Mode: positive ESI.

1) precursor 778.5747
Large (10-100%) at m/z 184.0739, 86.0965 [C5H12N+], 387.2895 [C25H39O3+], 125.0001, 79.0544 [C6H7+], 81.0699 [C6H9+].
Small (0-10%) at m/z 93.0698 [C7H9+], 91.0537 [C7H7+], 385.2741 [C25H37O3+], 294.3162 [C20H40N+], 388.2939, 119.0851 [C9H11+], 185.0767, 105.0693 [C8H9+], 392.2916 [C20H43NO4P+], 95.0863 [C7H11+], 307.3004 [C21H39O+], 778.5719 [precursor], 131.0860, 97.0642, 121.1005, 107.0853, 83.0854, 775.5958, 133.1015.
ID: Ion formula C45H81NO7P+; adduct and structure open. This scan alone may not settle the call. Confidence 0.96. Retention 6.8 min.

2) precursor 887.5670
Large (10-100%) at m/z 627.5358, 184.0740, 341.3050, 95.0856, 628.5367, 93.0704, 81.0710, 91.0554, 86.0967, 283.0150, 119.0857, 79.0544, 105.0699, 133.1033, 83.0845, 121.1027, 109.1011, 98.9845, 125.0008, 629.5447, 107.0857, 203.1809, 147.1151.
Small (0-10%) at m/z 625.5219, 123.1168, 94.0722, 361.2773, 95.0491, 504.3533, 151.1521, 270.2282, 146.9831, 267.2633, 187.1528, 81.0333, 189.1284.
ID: Small ions: 123.1168 C9H15+, 119.0857 C9H11+, 109.1011 C8H13+, 107.0857 C8H11+, 105.0699 C8H9+, 95.0856 C7H11+, 95.0491 C6H7O+, 93.0704 C7H9+, 86.0967 C5H12N+, 81.0333 C5H5O+, 79.0544 C6H7+. Retention 8.8 min.

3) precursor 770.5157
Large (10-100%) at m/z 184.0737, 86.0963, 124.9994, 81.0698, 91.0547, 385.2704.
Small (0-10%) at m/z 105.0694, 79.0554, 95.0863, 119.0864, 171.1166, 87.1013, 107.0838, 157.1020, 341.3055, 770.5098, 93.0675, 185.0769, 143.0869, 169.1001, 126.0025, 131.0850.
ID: Small ions: 105.0694 C8H9+, 91.0547 C7H7+, 86.0963 C5H12N+, 81.0698 C6H9+. Retention 5.1 min.

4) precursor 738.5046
Large (10-100%) at m/z 597.4841, 311.2599 [C22H33N+•], 81.0699 [C6H9+], 184.0725, 91.0527, 86.0963 [C5H12N+], 95.0866, 79.0543 [C6H7+], 93.0696 [C7H9+], 598.4999, 738.5084 [precursor], 97.1013 [C7H13+], 237.2227, 131.0870, 83.0851 [C6H11+], 107.0834, 203.1825, 125.0021, 120.0881, 133.1045.
Small (0-10%) at m/z 159.1150, 185.0770, 735.4538, 123.1170 [C9H15+], 330.2759, 599.5035, 119.0855 [C9H11+], 119.0531, 109.0652 [C7H9O+], 132.0606, 523.2449, 100.9902, 143.0815, 121.1017 [C9H13+], 145.1050, 690.4779.
ID: Best ion formula, uncertain: C41H73NO8P+. Confidence 0.87. Retention 5.3 min.

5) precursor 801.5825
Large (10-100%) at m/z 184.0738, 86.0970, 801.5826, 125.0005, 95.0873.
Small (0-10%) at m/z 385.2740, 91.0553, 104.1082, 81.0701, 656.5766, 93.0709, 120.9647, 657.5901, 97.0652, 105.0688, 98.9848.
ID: Small ions: 86.0970 C5H12N+, 81.0701 C6H9+. Retention 7.6 min.

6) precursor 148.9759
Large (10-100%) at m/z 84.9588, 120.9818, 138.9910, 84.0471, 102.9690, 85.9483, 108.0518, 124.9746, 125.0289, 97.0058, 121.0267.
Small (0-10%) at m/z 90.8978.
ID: Likely inorganic or metal-containing ion. Confidence 0.80. Retention 1.9 min.

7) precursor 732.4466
Large (10-100%) at m/z 184.0737, 86.0965 [C5H12N+], 124.9992.
Small (0-10%) at m/z 185.0779.
ID: Best ion formula, uncertain: C37H67NO11P+. Confidence 0.65. Retention 3.5 min.

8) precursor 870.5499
Large (10-100%) at m/z 184.0735, 86.0965 [C5H12N+], 125.0001.
Small (0-10%) at m/z 185.0769.
ID: Best ion formula, uncertain: C46H81NO12P+. Likely class: Glycerophospholipids. Confidence 0.76. Retention 4.7 min.
Possible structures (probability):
  0.15 CCCCCC(O)C=CC1C(=O)CC(O)C1CCCCCCC(=O)OC(COC(=O)CCCCCCCCc1oc(CCC)c(C)c1C)COP(=O)(O)OCC[N+](C)(C)C as [M+H]+
  0.08 CCCCCC(O)C=CC1C(=O)CC(O)C1CCCCCCC(=O)OCC(COP(=O)(O)OCC[N+](C)(C)C)OC(=O)CCCCCCCCc1oc(CCC)c(C)c1C as [M+H]+
  0.03 CCC=CCC(C=CC1C2CC(OO2)C1CC=CCCCC(=O)OC(COC(=O)CCCCCCCC=CCCCCCCCC)COP(=O)([O-])OCC[N+](C)(C)C)OO as [M+H]+
  0.74 other

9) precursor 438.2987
Large (10-100%) at m/z 266.2852 [C18H36N+ (loss of C3H9O6P)], 438.2997 [precursor], 84.0809 [C5H10N+], 284.2943 [C18H38NO+ (loss of C3H7O5P)], 98.9828, 267.2897, 420.2852.
Small (0-10%) at m/z 155.0087, 364.2603 [C18H39NO4P+ (loss of C3H6O2)], 83.0867, 81.0706 [C6H9+], 264.2649, 95.0861 [C7H11+], 82.0625, 91.0520, 109.1014, 86.0974, 184.0697, 98.0953, 266.7039.
ID: Ion formula C21H45NO6P+; adduct and structure open. This scan alone may not settle the call. Confidence 0.91. Retention 3.0 min.

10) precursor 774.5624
Large (10-100%) at m/z 184.0735, 86.0963 [C5H12N+], 124.9997.
Small (0-10%) at m/z 185.0776, 756.5538.
ID: C42H81NO9P+; most likely C42H80NO9P as [M+H]+. No structure assigned. Confidence 0.87. Retention 4.5 min.

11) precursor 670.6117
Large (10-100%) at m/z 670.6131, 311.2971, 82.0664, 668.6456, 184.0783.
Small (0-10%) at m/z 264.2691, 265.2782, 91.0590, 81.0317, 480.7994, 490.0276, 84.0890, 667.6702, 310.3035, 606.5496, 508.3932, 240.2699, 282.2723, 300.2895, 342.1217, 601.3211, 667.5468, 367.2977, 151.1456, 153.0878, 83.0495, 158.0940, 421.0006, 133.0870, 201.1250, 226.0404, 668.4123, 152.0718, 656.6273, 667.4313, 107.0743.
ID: Ion formula C42H81NNaO3+; adduct and structure open. Another ion of the same compound would help confirm this. Retention 7.5 min.

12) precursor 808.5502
Large (10-100%) at m/z 184.0735, 86.0962 [C5H12N+], 125.0002.
Small (0-10%) at m/z 185.0768.
ID: Best ion formula, uncertain: C45H79NO9P+. Retention 4.8 min.

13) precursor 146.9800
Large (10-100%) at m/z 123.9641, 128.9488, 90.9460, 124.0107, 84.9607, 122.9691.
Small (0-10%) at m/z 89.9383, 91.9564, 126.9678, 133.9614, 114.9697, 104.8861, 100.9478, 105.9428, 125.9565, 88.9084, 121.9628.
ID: Likely inorganic or metal-containing ion. Confidence 0.65. Retention 9.0 min.

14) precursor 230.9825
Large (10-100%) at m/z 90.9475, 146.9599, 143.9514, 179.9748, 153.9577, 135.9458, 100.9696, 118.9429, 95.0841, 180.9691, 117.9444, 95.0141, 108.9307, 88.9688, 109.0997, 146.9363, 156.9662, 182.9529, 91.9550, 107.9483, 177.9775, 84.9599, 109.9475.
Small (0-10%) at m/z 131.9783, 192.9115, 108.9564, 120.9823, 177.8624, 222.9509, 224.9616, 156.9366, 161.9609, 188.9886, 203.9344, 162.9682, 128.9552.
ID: Likely inorganic or metal-containing ion. Confidence 0.65. Retention 9.5 min.

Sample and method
Instrument: maXis
Run type: pooled QC
Study: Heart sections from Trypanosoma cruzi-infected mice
